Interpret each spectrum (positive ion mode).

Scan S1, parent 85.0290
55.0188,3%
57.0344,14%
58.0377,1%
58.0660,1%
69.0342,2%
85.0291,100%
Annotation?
Mass differences fit CO to 57.0344, CH2O to 55.0188. By mass alone: 69.0342 C4H5O+. RT 0.5 min.

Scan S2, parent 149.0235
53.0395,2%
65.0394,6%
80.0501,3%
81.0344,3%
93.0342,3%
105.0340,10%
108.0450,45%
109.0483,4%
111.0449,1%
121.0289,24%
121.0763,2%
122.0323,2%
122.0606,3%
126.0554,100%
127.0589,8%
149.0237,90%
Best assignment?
The ion is C8H5O3+. RT 0.5 min.

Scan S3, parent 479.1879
84.0453,14% <C4H6NO+>
96.0450,10% <C5H6NO+>
97.0292,2%
98.0605,5% <C5H8NO+>
126.0554,38% <C6H8NO2+>
127.0393,3%
138.0554,100% <C7H8NO2+>
139.0585,9%
144.0661,20% <C6H10NO3+>
145.0681,2%
168.0660,15% <C8H10NO3+>
169.0706,2%
186.0770,18% <C8H12NO4+>
204.0872,35% <C8H14NO5+>
276.1084,33% <C11H18NO7+>
277.1113,3%
472.7397,3%
479.1855,5% <C19H31N2O12+ (precursor)>
Which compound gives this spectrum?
[M+H-H2O]+ of C19H32N2O13; probably (NAG)(NAM)-None, CC(=O)NC1C(OC2C(CO)OC(O)C(NC(C)=O)C2OC(C)C(=O)O)OC(CO)C(O)C1O or a near isomer. Class: Organooxygen compounds. RT 0.5 min.
Chance of each structure: 24% (NAG)(NAM)-None, CC(=O)NC1C(OC2C(CO)OC(O)C(NC(C)=O)C2OC(C)C(=O)O)OC(CO)C(O)C1O as [M+H-H2O]+ | 7% (NAG)(anNAM)-None, CC(=O)NC1C(OC2C3COC(O3)C(NC(C)=O)C2OC(C)C(=O)O)OC(CO)C(O)C1O as [M+H]+ | 7% beta-MurNAc-(1->4)-GlcpNAc, CC(=O)NC1C(O)OC(CO)C(OC2OC(CO)C(O)C(OC(C)C(=O)O)C2NC(C)=O)C1O as [M+H-H2O]+ | 3% CC(=O)NC1C(OC(=O)C(C)OC2C(O)C(CO)OC(O)C2NC(C)=O)OC(CO)C(O)C1O as [M+H-H2O]+ | 59% none of these

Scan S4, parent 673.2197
61.0292,5% <C2H5O2+>
69.0343,36% <C4H5O+>
71.0498,5% <C4H7O+>
81.0342,42% <C5H5O+>
83.0136,4%
85.0291,100% <C4H5O2+>
91.0396,4% <C3H7O3+>
97.0291,41% <C5H5O2+>
99.0447,18% <C5H7O2+>
109.0289,25% <C6H5O2+>
127.0395,71% <C6H7O3+>
128.0423,4%
145.0500,21% <C6H9O4+>
163.0606,14% <C6H11O5+>
169.0503,4% <C8H9O4+>
173.0453,9% <C7H9O5+>
187.0605,84% <C8H11O5+>
188.0639,7%
205.0709,11% <C8H13O6+>
215.0559,4% <C9H11O6+>
271.0819,18% <C12H15O7+>
295.0818,5% <C14H15O7+>
331.1026,16%
332.1074,3%
349.1134,34%
350.1155,7%
511.1695,10% <C20H31O15+>
673.2201,15% <C26H41O20+ (precursor)>
What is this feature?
Ion C26H41O20+, likely [M+H]+ of C26H40O20; structure open. RT 0.5 min.

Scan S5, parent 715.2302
61.0292,2%
69.0343,28% <C4H5O+>
71.0500,4%
81.0342,40% <C5H5O+>
83.0133,2%
85.0292,57% <C4H5O2+>
97.0291,29% <C5H5O2+>
99.0446,15% <C5H7O2+>
109.0289,41% <C6H5O2+>
116.0633,2%
127.0393,62% <C6H7O3+>
145.0497,14% <C6H9O4+>
169.0497,3%
187.0606,100% <C8H11O5+>
188.0631,5%
205.0711,29% <C8H13O6+>
206.0750,2%
215.0555,4% <C9H11O6+>
271.0806,9%
283.0822,2%
313.0931,3%
326.6530,2%
331.1037,4%
349.1120,14%
373.1136,4%
391.1225,11%
470.9793,2%
715.2278,9% <C28H43O21+ (precursor)>
What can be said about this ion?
Ion formula probably C28H43O21+. RT 0.5 min.

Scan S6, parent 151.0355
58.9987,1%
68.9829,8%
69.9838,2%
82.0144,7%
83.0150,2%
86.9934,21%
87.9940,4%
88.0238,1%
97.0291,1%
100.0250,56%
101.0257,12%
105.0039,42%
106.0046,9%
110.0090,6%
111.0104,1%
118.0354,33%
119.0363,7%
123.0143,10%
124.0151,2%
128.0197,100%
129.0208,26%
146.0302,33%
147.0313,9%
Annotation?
Reads as magnesium adduct ion (MgC5H7N2O2+). RT 0.6 min.

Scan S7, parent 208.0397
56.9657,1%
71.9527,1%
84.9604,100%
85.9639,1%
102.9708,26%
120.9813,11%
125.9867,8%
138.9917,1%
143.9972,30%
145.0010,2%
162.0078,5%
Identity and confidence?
Reads as calcium adduct ion (CaC7H10N3O2+). RT 0.6 min.

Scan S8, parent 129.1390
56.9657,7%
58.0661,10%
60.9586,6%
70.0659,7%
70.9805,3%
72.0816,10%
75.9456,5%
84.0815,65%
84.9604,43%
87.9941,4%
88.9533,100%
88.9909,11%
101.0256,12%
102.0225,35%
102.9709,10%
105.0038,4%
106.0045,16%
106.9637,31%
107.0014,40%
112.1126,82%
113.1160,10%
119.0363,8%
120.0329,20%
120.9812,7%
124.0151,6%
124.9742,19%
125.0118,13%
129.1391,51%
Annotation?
Ion C7H17N2+, likely [M+H]+ of C7H16N2; structure open. Some main peaks are unassigned, so the spectrum may be mixed. RT 0.6 min.

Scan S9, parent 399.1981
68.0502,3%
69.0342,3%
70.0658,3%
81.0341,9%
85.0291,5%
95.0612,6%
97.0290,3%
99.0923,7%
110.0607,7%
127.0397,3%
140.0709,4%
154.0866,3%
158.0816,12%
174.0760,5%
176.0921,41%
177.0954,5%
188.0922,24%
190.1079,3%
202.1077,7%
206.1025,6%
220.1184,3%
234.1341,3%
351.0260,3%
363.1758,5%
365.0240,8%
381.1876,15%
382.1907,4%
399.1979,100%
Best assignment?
Mass differences fit H2O to 381.1876. Candidate ion formulas, none certain: C15H31N2O10+ (70% of fragment height). The first would be C15H30N2O10 as [M+H]+. Under C15H31N2O10+: fragment formulas: 381.1876 C15H29N2O9+, 234.1341 C10H20NO5+, 220.1184 C9H18NO5+, 206.1025 C8H16NO5+, 202.1077 C9H16NO4+, 190.1079 C8H16NO4+, 188.0922 C8H14NO4+, 176.0921 C7H14NO4+, 174.0760 C7H12NO4+, 158.0816 C7H12NO3+, 154.0866 C8H12NO2+, 140.0709 C7H10NO2+, 127.0397 C6H7O3+, 110.0607 C6H8NO+, 99.0923 C5H11N2+, 97.0290 C5H5O2+, 95.0612 C5H7N2+, 85.0291 C4H5O2+, 81.0341 C5H5O+, 70.0658 C4H8N+, 69.0342 C4H5O+, 68.0502 C4H6N+. RT 0.6 min.

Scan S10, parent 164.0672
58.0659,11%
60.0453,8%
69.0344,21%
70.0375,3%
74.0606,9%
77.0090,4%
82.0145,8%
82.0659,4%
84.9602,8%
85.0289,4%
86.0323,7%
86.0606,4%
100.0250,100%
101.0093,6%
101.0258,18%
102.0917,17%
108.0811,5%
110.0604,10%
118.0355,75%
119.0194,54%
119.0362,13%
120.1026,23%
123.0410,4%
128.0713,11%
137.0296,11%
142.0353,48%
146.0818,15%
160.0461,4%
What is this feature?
By mass alone: 128.0713 C6H10NO2+, 110.0604 C6H8NO+, 74.0606 C3H8NO+. RT 0.6 min.

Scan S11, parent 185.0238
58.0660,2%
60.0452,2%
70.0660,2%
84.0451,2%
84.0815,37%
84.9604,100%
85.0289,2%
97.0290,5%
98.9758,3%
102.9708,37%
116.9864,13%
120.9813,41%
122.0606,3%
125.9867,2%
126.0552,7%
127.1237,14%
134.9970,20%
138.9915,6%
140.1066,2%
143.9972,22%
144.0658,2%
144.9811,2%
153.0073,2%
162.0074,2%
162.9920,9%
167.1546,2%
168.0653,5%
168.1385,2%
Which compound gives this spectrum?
Reads as calcium adduct ion (CaC5H9N2O3+). RT 0.6 min.

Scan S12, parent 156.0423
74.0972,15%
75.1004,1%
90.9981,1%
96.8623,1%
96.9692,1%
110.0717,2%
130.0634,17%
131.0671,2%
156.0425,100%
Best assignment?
Not annotated. RT 0.6 min.

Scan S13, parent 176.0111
132.0215,100% <C6H7KN+>
133.0251,11%
149.0132,1%
176.0113,28% <C7H7KNO2+ (precursor)>
Which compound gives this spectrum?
Ion formula probably C7H7KNO2+. This ion alone may not settle the call. RT 0.6 min.

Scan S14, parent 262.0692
72.0814,12% <C4H10N+>
84.0814,6% <C5H10N+>
87.0444,3% <C4H7O2+>
118.0868,7% <C5H12NO2+>
124.9578,3%
136.0044,3%
145.1446,5%
146.1179,3%
154.0873,4% <C8H12NO2+>
216.1232,7%
244.1180,4%
262.0696,100% <C8H17KNO6+ (precursor)>
Which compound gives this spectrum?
Ion formula probably C8H17KNO6+. This ion alone may not settle the call. RT 0.6 min.

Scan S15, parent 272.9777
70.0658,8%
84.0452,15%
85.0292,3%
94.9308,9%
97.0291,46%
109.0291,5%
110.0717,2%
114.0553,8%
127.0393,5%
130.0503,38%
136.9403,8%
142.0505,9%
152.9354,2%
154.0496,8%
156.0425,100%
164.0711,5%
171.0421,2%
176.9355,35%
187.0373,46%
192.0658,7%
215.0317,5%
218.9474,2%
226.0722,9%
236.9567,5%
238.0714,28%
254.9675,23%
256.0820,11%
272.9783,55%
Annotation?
Mass differences fit H2O to 254.9675. By mass alone: 70.0658 C4H8N+. RT 0.6 min.

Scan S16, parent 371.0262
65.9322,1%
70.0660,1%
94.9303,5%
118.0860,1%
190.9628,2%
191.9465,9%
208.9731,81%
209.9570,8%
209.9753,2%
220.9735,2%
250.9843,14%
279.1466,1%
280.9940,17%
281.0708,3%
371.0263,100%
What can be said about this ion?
Likely inorganic or metal-containing ion. RT 0.7 min.

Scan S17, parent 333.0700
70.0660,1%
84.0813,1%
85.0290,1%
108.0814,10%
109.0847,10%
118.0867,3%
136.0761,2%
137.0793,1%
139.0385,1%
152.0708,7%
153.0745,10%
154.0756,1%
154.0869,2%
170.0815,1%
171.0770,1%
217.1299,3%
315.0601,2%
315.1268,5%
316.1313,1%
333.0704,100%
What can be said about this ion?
Mass differences fit H2O to 315.0601. By mass alone: 171.0770 C7H11N2O3+, 154.0869 C8H12NO2+, 136.0761 C8H10NO+, 118.0867 C5H12NO2+, 108.0814 C7H10N+, 85.0290 C4H5O2+, 84.0813 C5H10N+. Often a marker: 136.0761 (tyrosine immonium); isomers are possible. RT 0.7 min.

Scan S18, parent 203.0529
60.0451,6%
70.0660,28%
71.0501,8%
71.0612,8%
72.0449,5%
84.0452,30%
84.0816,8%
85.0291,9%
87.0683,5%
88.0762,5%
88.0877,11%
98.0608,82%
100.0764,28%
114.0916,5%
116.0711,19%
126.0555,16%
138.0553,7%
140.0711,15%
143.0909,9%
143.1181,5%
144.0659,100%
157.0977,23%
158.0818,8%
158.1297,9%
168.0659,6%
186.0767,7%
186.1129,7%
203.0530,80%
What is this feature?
By mass alone: 138.0553 C7H8NO2+, 126.0555 C6H8NO2+, 98.0608 C5H8NO+, 84.0452 C4H6NO+, 72.0449 C3H6NO+, 60.0451 C2H6NO+. Often a marker: 84.0452 (glutamate or glutamine fragment); isomers are possible. RT 0.7 min.

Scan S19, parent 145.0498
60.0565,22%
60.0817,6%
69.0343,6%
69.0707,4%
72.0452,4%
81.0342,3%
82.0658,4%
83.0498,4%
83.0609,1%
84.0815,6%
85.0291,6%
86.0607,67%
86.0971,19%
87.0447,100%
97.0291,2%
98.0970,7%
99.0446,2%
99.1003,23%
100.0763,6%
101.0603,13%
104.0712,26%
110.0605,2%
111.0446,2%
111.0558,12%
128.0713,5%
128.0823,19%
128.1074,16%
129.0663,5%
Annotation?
Mass differences fit CO2 to 101.0603. By mass alone: 101.0603 C5H9O2+, 87.0447 C4H7O2+, 85.0291 C4H5O2+, 69.0343 C4H5O+. RT 0.7 min.

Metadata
Sample origin: Cyrtopodium glutiniferum
MS platform: Q Exactive Plus
Preparation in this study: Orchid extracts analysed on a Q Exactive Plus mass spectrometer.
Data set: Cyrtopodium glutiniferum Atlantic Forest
